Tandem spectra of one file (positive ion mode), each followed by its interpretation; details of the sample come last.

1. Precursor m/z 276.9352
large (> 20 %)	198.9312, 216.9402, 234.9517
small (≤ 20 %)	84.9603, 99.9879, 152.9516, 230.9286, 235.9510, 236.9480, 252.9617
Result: Likely inorganic or metal-containing ion. Retention 3.1 min.

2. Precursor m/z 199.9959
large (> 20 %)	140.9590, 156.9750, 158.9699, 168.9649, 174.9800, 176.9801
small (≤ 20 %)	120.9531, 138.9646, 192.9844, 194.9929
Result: Likely inorganic or metal-containing ion. Retention 3.4 min.

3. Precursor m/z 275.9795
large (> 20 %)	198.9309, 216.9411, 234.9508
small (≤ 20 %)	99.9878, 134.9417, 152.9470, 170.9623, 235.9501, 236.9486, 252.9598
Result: Likely inorganic or metal-containing ion. Retention 3.6 min.

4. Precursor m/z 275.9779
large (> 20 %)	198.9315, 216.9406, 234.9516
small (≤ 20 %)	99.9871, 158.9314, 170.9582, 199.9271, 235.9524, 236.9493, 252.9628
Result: Likely inorganic or metal-containing ion. Retention 4.1 min.

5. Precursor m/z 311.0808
large (> 20 %)	92.0504 [C6H6N+], 108.0447 [C6H6NO+], 156.0114 [C6H6NO2S+], 156.0771 [C6H10N3O2+], 311.0810 [precursor]
small (≤ 20 %)	154.0606 [C6H8N3O2+], 155.0691, 173.0583, 218.0235 [C6H8N3O4S+ loss of C6H7N], 245.1034 [C12H13N4O2+ loss of H2O2S]
Result: [M+H]+ of C12H14N4O4S, probably Sulfadimethoxine, COc1cc(NS(=O)(=O)c2ccc(N)cc2)nc(OC)n1. Likely class: Benzene and substituted derivatives. Retention 4.5 min.
Candidates for C12H14N4O4S [M+H]+, with the chance of each: 0.79 Sulfadimethoxine, COc1cc(NS(=O)(=O)c2ccc(N)cc2)nc(OC)n1; 0.09 sulphamoprine, COc1cc(OC)nc(NS(=O)(=O)c2ccc(N)cc2)n1; 0.05 Sulfadoxine, COc1ncnc(NS(=O)(=O)c2ccc(N)cc2)c1OC; 0.07 something else

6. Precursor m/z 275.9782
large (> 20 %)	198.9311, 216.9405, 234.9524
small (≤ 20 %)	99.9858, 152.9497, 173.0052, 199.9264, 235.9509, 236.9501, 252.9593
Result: Likely inorganic or metal-containing ion. Retention 4.6 min.

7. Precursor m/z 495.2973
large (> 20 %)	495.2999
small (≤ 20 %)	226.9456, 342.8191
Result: Tentative composition C33H39N2O2+. A better scan would help confirm this. Retention 9.5 min.

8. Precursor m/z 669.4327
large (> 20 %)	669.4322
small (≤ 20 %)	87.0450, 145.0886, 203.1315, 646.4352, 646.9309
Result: Tentative composition C40H61O8+. A better scan would help confirm this. Retention 9.6 min.

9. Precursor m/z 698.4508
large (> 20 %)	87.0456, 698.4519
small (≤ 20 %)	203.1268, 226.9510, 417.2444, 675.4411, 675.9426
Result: Likely siloxane background ion. A better scan would help confirm this. Retention 9.7 min.

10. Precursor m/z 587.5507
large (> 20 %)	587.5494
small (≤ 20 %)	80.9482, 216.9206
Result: Likely inorganic or metal-containing ion. A better scan would help confirm this. Retention 10.5 min.

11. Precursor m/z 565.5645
large (> 20 %)	282.2797 [C18H36NO+], 283.2814, 299.3097, 310.3109 [C20H40NO+], 311.3148, 327.3365 [C20H43N2O+]
small (≤ 20 %)	158.9653, 281.2970 [C18H37N2+], 309.3254 [C20H41N2+], 563.3788
Result: Tentative composition C36H73N2O2+. The call may need more than this one scan. Retention 10.5 min.
Candidates for C36H72N2O2 [M+H]+, with the chance of each: 0.10 N-[2-(hexadecanoylamino)ethyl]octadecanamide, CCCCCCCCCCCCCCCCCC(=O)NCCNC(=O)CCCCCCCCCCCCCCC; 0.04 CCCCCCCCCCCCCCCC(=O)NCCN(CC)C(=O)CCCCCCCCCCCCCCC (in silico); 0.86 something else

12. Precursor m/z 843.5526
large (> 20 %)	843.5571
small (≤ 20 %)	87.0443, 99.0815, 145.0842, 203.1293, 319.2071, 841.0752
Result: No confident formula. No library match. Retention 10.5 min.

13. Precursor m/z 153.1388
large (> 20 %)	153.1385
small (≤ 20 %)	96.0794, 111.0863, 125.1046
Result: The ion is C9H17N2+. A better scan would help confirm this. Retention 10.8 min.

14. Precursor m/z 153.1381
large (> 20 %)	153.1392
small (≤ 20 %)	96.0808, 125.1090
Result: The ion is C9H17N2+. A better scan would help confirm this. Retention 10.8 min.

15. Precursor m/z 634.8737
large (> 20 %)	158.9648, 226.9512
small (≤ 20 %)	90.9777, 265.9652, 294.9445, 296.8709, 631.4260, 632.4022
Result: Likely inorganic or metal-containing ion. Retention 11.3 min.

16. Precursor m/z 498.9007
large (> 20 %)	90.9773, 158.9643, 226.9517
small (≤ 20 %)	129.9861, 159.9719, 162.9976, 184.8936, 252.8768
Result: Likely salt cluster ion: C7H3O10F6Na6+. Retention 11.5 min.

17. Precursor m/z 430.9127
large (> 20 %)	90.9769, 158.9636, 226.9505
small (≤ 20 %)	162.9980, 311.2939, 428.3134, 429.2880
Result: Likely inorganic or metal-containing ion. Retention 11.5 min.

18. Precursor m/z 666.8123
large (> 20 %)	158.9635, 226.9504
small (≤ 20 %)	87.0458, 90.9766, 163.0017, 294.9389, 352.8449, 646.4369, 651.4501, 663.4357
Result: Likely inorganic or metal-containing ion. Retention 11.6 min.

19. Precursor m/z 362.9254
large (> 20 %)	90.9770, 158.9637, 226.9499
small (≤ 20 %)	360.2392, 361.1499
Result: Likely inorganic or metal-containing ion. Retention 11.6 min.

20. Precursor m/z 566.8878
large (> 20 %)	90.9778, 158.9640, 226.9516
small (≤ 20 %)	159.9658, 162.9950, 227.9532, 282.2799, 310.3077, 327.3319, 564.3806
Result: Likely inorganic or metal-containing ion. Retention 11.7 min.

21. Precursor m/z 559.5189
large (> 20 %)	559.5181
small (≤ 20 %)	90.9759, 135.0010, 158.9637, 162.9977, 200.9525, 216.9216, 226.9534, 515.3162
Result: The ion is C34H68N2NaO2+. Another ion of the same compound would help confirm this. Retention 11.7 min.

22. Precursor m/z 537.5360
large (> 20 %)	282.2794 [C18H36NO+], 283.2813, 299.3056 [C18H39N2O+]
small (≤ 20 %)	90.9760, 129.9881, 162.9966, 226.9496, 281.2948 [C18H37N2+], 300.3079, 537.5358 [precursor]
Result: [M+H]+ of C34H68N2O2; a weak lead is N-[2-(hexadecanoylamino)ethyl]hexadecanamide, CCCCCCCCCCCCCCCC(=O)NCCNC(=O)CCCCCCCCCCCCCCC or something close to it. Likely class: Fatty Acyls. Retention 11.8 min.
Candidates for C34H68N2O2 [M+H]+, with the chance of each: 0.67 N-[2-(hexadecanoylamino)ethyl]hexadecanamide, CCCCCCCCCCCCCCCC(=O)NCCNC(=O)CCCCCCCCCCCCCCC; 0.33 something else

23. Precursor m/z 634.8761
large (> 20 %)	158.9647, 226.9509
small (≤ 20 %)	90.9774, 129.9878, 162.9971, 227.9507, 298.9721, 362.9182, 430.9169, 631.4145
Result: Likely inorganic or metal-containing ion. Retention 11.8 min.

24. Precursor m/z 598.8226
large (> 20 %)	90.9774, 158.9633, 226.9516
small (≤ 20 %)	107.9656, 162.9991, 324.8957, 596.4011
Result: Likely inorganic or metal-containing ion. Retention 11.9 min.

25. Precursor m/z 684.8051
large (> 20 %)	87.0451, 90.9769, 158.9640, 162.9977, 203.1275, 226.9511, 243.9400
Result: Likely inorganic or metal-containing ion. Retention 11.9 min.

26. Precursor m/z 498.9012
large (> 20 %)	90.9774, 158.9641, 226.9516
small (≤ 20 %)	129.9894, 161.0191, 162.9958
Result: Likely salt cluster ion: C7H3O10F6Na6+. Retention 12.0 min.

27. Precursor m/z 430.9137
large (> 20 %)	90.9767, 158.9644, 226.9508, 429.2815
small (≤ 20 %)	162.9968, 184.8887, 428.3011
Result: Likely salt cluster ion: C6H6O12Na7+. Retention 12.1 min.

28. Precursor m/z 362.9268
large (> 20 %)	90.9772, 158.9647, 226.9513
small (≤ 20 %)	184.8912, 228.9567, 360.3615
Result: Likely inorganic or metal-containing ion. Retention 12.2 min.

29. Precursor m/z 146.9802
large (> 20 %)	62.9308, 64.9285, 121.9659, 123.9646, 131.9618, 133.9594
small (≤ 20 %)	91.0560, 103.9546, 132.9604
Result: Likely inorganic or metal-containing ion. Retention 12.2 min.

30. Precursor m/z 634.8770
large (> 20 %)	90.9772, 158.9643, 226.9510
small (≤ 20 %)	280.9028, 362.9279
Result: Likely inorganic or metal-containing ion. Retention 12.3 min.

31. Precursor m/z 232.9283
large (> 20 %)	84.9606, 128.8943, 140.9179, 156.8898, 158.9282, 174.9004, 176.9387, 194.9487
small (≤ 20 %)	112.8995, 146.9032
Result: Likely inorganic or metal-containing ion. Retention 12.3 min.

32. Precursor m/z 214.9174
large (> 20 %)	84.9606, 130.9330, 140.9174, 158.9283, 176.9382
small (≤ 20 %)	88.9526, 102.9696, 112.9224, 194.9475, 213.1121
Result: Likely inorganic or metal-containing ion. Retention 12.4 min.

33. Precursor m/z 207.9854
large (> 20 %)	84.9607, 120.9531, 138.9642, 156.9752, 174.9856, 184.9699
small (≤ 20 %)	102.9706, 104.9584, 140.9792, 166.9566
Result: Likely inorganic or metal-containing ion. Retention 12.5 min.

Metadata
Species: Mus musculus
Instrument: maXis
Preparation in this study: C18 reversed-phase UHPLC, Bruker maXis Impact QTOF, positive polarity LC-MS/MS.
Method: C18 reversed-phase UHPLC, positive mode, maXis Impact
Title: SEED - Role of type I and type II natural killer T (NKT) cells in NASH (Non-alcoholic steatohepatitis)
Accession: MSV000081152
